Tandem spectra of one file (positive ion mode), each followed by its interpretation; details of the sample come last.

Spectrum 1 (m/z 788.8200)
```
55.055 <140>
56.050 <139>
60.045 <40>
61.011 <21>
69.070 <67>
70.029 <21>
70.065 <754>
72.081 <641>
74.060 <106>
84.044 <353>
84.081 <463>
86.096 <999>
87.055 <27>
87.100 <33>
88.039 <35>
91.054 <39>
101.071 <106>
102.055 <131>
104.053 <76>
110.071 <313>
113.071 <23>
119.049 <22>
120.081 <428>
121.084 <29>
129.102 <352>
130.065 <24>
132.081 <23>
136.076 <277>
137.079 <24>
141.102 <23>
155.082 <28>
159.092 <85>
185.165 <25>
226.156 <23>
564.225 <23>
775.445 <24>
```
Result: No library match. Formula: undetermined. By mass alone: 159.092 C10H11N2+, 136.076 C8H10NO+, 129.102 C6H13N2O+, 120.081 C8H10N+, 110.071 C5H8N3+, 102.055 C4H8NO2+, 101.071 C4H9N2O+, 86.096 C5H12N+, 84.081 C5H10N+, 84.044 C4H6NO+, 74.060 C3H8NO+, 72.081 C4H10N+, 70.065 C4H8N+, 69.070 C5H9+, 56.050 C3H6N+, 55.055 C4H7+. Elutes at 5.1 min.

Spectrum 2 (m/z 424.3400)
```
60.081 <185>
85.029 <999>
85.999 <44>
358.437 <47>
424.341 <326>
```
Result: Best ion formula, uncertain: C25H46NO4+. Elutes at 6.3 min.
Assigned peaks: 60.081 C3H10N+; 85.029 C4H5O2+; 424.341 precursor

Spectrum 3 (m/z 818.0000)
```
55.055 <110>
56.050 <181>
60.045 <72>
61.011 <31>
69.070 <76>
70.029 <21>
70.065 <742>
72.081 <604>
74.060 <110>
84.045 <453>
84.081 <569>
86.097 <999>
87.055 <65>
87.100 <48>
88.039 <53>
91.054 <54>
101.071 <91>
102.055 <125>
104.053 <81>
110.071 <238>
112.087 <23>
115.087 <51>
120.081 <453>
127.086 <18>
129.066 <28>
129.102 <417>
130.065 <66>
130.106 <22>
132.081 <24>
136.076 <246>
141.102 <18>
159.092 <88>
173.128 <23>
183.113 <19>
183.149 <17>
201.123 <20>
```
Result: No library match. Formula: undetermined. By mass alone: 159.092 C10H11N2+, 136.076 C8H10NO+, 130.065 C9H8N+, 129.102 C6H13N2O+, 120.081 C8H10N+, 115.087 C5H11N2O+, 110.071 C5H8N3+, 102.055 C4H8NO2+, 101.071 C4H9N2O+, 91.054 C7H7+, 88.039 C3H6NO2+, 87.055 C3H7N2O+, 86.097 C5H12N+, 84.081 C5H10N+, 84.045 C4H6NO+, 74.060 C3H8NO+, 72.081 C4H10N+, 70.065 C4H8N+, 69.070 C5H9+, 60.045 C2H6NO+, 56.050 C3H6N+, 55.055 C4H7+. Elutes at 4.9 min.

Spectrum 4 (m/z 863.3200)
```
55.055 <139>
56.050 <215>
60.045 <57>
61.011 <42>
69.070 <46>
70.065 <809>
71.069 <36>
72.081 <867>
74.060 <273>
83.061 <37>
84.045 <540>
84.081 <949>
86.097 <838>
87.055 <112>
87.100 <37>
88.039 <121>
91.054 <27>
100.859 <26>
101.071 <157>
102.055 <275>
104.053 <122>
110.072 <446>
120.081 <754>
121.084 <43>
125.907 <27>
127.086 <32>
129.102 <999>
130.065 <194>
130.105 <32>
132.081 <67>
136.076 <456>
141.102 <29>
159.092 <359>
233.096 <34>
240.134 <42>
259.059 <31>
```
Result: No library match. Formula: undetermined. By mass alone: 159.092 C10H11N2+, 136.076 C8H10NO+, 132.081 C9H10N+, 130.065 C9H8N+, 129.102 C6H13N2O+, 120.081 C8H10N+, 102.055 C4H8NO2+, 101.071 C4H9N2O+, 88.039 C3H6NO2+, 87.055 C3H7N2O+, 86.097 C5H12N+, 84.081 C5H10N+, 84.045 C4H6NO+, 74.060 C3H8NO+, 72.081 C4H10N+, 70.065 C4H8N+, 60.045 C2H6NO+, 56.050 C3H6N+, 55.055 C4H7+. Elutes at 4.2 min.

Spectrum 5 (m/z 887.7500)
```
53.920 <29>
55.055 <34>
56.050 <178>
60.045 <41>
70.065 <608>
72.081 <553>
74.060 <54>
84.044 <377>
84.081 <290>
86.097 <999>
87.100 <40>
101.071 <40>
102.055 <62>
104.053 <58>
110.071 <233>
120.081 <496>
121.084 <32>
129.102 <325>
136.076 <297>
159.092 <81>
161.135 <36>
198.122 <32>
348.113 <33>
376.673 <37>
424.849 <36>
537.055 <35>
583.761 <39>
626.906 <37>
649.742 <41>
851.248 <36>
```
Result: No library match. Formula: undetermined. By mass alone: 159.092 C10H11N2+, 136.076 C8H10NO+, 120.081 C8H10N+, 110.071 C5H8N3+, 102.055 C4H8NO2+, 86.097 C5H12N+, 84.081 C5H10N+, 84.044 C4H6NO+, 74.060 C3H8NO+, 72.081 C4H10N+, 70.065 C4H8N+, 56.050 C3H6N+. Elutes at 5.8 min.

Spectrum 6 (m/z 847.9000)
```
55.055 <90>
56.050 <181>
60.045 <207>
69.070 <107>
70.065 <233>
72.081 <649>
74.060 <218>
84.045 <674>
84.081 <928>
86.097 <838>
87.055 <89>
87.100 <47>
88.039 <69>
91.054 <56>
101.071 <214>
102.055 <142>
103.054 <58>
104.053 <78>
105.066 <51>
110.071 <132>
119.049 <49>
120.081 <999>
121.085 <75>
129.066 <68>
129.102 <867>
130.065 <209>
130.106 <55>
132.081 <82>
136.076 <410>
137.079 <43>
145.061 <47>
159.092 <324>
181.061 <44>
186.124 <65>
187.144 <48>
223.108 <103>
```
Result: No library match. Formula: undetermined. By mass alone: 159.092 C10H11N2+, 136.076 C8H10NO+, 132.081 C9H10N+, 130.065 C9H8N+, 129.102 C6H13N2O+, 129.066 C5H9N2O2+, 120.081 C8H10N+, 110.071 C5H8N3+, 105.066 C3H9N2O2+, 103.054 C8H7+, 102.055 C4H8NO2+, 101.071 C4H9N2O+, 91.054 C7H7+, 88.039 C3H6NO2+, 87.055 C3H7N2O+, 86.097 C5H12N+, 84.081 C5H10N+, 84.045 C4H6NO+, 74.060 C3H8NO+, 72.081 C4H10N+, 70.065 C4H8N+, 69.070 C5H9+, 60.045 C2H6NO+, 56.050 C3H6N+, 55.055 C4H7+. Elutes at 4.1 min.

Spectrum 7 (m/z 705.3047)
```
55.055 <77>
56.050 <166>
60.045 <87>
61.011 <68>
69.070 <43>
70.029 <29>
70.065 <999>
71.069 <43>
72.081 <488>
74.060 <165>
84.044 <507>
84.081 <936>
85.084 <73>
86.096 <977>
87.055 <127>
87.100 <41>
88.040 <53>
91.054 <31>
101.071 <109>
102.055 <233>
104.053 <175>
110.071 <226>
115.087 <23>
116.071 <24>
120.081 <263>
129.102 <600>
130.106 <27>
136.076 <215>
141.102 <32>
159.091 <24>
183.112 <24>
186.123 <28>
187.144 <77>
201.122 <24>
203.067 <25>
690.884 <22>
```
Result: Best ion formula, uncertain: C30H46N6NaO12+. This ion alone may not settle the call. Elutes at 4.4 min.
Assigned peaks: 55.055 C4H7+; 56.050 C3H6N+; 60.045 C2H6NO+; 69.070 C5H9+; 70.065 C4H8N+; 72.081 C4H10N+; 74.060 C3H8NO+; 84.044 C4H6NO+; 84.081 C5H10N+; 86.096 C5H12N+; 87.055 C3H7N2O+; 88.040 C3H6NO2+; 101.071 C4H9N2O+; 102.055 C4H8NO2+; 110.071 C5H8N3+; 120.081 C8H10N+; 129.102 C6H13N2O+; 136.076 C8H10NO+; 187.144 C9H19N2O2+

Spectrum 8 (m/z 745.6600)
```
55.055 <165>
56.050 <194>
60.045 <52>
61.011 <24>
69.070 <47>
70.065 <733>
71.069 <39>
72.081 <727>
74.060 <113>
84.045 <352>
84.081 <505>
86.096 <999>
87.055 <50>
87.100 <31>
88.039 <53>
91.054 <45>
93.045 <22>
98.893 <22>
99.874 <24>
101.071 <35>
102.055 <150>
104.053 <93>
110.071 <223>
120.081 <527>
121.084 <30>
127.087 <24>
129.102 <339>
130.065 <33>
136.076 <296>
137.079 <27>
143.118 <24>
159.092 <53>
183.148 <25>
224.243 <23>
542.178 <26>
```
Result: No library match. Formula candidates: C50H85N2O2+, score 0.38. By mass alone: 159.092 C10H11N2+, 136.076 C8H10NO+, 129.102 C6H13N2O+, 120.081 C8H10N+, 110.071 C5H8N3+, 102.055 C4H8NO2+, 88.039 C3H6NO2+, 86.096 C5H12N+, 84.081 C5H10N+, 84.045 C4H6NO+, 74.060 C3H8NO+, 72.081 C4H10N+, 70.065 C4H8N+, 60.045 C2H6NO+, 56.050 C3H6N+, 55.055 C4H7+. Elutes at 5.2 min.

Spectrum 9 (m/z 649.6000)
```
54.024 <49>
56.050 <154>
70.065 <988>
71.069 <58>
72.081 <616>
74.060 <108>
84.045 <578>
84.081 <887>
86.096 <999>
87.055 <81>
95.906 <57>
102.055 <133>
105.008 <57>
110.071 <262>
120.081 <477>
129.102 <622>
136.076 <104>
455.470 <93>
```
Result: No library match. Formula: undetermined. By mass alone: 136.076 C8H10NO+, 129.102 C6H13N2O+, 120.081 C8H10N+, 110.071 C5H8N3+, 102.055 C4H8NO2+, 87.055 C3H7N2O+, 86.096 C5H12N+, 84.081 C5H10N+, 84.045 C4H6NO+, 74.060 C3H8NO+, 72.081 C4H10N+, 70.065 C4H8N+, 56.050 C3H6N+. Elutes at 4.4 min.

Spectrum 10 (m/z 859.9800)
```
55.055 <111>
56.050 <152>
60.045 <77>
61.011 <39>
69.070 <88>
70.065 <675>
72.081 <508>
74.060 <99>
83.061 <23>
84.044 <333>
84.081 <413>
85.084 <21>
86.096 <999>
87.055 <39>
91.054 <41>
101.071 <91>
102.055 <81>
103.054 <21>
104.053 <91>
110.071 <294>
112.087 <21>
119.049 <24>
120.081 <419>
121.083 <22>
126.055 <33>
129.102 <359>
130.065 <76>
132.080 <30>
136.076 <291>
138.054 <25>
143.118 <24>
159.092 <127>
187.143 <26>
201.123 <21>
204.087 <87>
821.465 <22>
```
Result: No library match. Formula: undetermined. By mass alone: 159.092 C10H11N2+, 136.076 C8H10NO+, 130.065 C9H8N+, 129.102 C6H13N2O+, 120.081 C8H10N+, 110.071 C5H8N3+, 102.055 C4H8NO2+, 101.071 C4H9N2O+, 86.096 C5H12N+, 84.081 C5H10N+, 84.044 C4H6NO+, 74.060 C3H8NO+, 72.081 C4H10N+, 70.065 C4H8N+, 69.070 C5H9+, 60.045 C2H6NO+, 56.050 C3H6N+, 55.055 C4H7+. Elutes at 5.4 min.

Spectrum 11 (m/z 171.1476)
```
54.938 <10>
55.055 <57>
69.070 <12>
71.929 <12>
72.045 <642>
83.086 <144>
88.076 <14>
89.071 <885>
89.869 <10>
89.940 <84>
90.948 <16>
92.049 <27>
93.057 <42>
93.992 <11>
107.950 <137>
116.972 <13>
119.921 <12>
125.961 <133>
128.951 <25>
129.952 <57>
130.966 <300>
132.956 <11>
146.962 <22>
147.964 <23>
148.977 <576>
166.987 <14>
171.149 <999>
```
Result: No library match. Formula: undetermined. By mass alone: 89.071 C3H9N2O+, 83.086 C6H11+, 72.045 C3H6NO+, 55.055 C4H7+. Elutes at 6.1 min.

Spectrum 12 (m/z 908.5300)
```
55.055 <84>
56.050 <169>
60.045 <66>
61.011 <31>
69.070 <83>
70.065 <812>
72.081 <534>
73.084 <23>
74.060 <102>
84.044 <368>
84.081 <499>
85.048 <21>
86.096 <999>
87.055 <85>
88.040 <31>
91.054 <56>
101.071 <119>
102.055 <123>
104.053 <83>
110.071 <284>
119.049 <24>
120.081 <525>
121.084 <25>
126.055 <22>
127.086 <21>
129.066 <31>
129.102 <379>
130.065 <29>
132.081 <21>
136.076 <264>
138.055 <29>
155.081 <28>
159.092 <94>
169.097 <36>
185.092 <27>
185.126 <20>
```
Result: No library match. Formula: undetermined. By mass alone: 159.092 C10H11N2+, 136.076 C8H10NO+, 129.102 C6H13N2O+, 120.081 C8H10N+, 110.071 C5H8N3+, 102.055 C4H8NO2+, 101.071 C4H9N2O+, 91.054 C7H7+, 87.055 C3H7N2O+, 86.096 C5H12N+, 84.081 C5H10N+, 84.044 C4H6NO+, 74.060 C3H8NO+, 72.081 C4H10N+, 70.065 C4H8N+, 69.070 C5H9+, 60.045 C2H6NO+, 56.050 C3H6N+, 55.055 C4H7+. Elutes at 5.2 min.

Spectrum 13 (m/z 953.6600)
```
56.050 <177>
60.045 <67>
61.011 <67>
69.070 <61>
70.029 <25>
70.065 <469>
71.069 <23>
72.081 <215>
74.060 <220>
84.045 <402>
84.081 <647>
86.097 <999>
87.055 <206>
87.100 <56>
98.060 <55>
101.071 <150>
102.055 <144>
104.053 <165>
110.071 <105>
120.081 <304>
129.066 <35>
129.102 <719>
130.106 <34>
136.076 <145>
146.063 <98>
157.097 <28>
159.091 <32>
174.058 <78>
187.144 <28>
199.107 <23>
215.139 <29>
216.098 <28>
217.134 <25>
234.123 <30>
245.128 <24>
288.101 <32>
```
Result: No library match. Formula: undetermined. By mass alone: 136.076 C8H10NO+, 129.102 C6H13N2O+, 120.081 C8H10N+, 110.071 C5H8N3+, 102.055 C4H8NO2+, 101.071 C4H9N2O+, 98.060 C5H8NO+, 87.055 C3H7N2O+, 86.097 C5H12N+, 84.081 C5H10N+, 84.045 C4H6NO+, 74.060 C3H8NO+, 72.081 C4H10N+, 70.065 C4H8N+, 69.070 C5H9+, 60.045 C2H6NO+, 56.050 C3H6N+. Elutes at 4.2 min.

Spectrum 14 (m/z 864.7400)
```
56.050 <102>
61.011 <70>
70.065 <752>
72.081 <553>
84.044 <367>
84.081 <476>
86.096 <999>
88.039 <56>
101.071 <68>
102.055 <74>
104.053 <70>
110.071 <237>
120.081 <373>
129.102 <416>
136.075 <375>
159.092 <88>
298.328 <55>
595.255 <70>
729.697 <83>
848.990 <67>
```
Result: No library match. Formula: undetermined. By mass alone: 159.092 C10H11N2+, 120.081 C8H10N+, 110.071 C5H8N3+, 102.055 C4H8NO2+, 101.071 C4H9N2O+, 88.039 C3H6NO2+, 86.096 C5H12N+, 84.081 C5H10N+, 84.044 C4H6NO+, 72.081 C4H10N+, 70.065 C4H8N+, 56.050 C3H6N+. Elutes at 6.0 min.

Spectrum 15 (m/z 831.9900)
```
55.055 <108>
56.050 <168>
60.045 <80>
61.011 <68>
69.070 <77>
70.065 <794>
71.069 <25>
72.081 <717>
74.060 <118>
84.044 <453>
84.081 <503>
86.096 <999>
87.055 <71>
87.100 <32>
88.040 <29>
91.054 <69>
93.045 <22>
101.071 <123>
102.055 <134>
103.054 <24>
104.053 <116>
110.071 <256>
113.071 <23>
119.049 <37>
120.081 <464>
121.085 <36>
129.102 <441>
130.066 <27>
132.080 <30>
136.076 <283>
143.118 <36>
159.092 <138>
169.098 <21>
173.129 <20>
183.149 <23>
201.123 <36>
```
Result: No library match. Formula: undetermined. By mass alone: 159.092 C10H11N2+, 136.076 C8H10NO+, 129.102 C6H13N2O+, 120.081 C8H10N+, 110.071 C5H8N3+, 102.055 C4H8NO2+, 101.071 C4H9N2O+, 91.054 C7H7+, 87.055 C3H7N2O+, 86.096 C5H12N+, 84.081 C5H10N+, 84.044 C4H6NO+, 74.060 C3H8NO+, 72.081 C4H10N+, 70.065 C4H8N+, 69.070 C5H9+, 60.045 C2H6NO+, 56.050 C3H6N+, 55.055 C4H7+. Elutes at 5.2 min.

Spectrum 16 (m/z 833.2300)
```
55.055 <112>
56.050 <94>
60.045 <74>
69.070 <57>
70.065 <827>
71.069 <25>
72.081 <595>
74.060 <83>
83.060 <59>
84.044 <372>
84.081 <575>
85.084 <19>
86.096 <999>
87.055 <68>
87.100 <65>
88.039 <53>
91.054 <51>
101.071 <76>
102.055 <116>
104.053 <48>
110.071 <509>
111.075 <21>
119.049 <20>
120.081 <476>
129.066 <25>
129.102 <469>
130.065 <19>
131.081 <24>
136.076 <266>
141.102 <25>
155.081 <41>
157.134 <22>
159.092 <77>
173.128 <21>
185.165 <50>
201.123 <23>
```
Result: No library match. Formula: undetermined. By mass alone: 136.076 C8H10NO+, 129.102 C6H13N2O+, 120.081 C8H10N+, 110.071 C5H8N3+, 102.055 C4H8NO2+, 101.071 C4H9N2O+, 91.054 C7H7+, 88.039 C3H6NO2+, 87.055 C3H7N2O+, 86.096 C5H12N+, 84.081 C5H10N+, 84.044 C4H6NO+, 83.060 C4H7N2+, 74.060 C3H8NO+, 72.081 C4H10N+, 70.065 C4H8N+, 69.070 C5H9+, 60.045 C2H6NO+, 56.050 C3H6N+, 55.055 C4H7+. Elutes at 4.5 min.

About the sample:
Sample origin: Mus musculus
Acquired on: Q Exactive
Study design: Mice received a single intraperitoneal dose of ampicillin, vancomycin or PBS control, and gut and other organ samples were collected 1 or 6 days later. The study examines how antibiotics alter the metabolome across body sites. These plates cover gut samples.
This injection: material: ileum; method: reverse phase C18, positive ESI, Q Exactive; extract: methanol-water (1:1)
Study: ABX 3D Mouse Plates 1-16
Keywords: 3DMouse
